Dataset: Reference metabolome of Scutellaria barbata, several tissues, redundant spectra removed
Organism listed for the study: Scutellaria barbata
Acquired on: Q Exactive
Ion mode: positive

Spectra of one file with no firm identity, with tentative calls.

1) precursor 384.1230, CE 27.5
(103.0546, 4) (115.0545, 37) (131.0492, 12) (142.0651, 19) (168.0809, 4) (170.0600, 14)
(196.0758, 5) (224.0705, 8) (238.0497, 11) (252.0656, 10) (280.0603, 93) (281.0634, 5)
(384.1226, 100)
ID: Ion formula probably C24H18NO4+.

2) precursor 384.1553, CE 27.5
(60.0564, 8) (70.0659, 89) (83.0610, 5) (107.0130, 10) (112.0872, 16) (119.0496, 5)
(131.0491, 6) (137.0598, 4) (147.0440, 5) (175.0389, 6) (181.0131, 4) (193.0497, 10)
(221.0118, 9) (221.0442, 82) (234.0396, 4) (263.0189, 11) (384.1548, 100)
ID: Ion formula probably C20H22N3O5+. Class: Carboxylic acids and derivatives.

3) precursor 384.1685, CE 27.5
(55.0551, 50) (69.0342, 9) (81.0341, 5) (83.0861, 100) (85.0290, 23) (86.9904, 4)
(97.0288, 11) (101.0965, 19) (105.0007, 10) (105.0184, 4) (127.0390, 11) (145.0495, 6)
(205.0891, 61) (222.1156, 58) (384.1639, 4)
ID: Mass differences fit C6H10O5 to 222.1156. Ion C15H30NO8S+, likely [M+H]+ of C15H29NO8S; structure open.
Possible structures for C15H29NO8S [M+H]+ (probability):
- NC(CSCCCCCCOC1OC(CO)C(O)C(O)C1O)C(=O)O (in silico) (0.18)
- other (0.82)
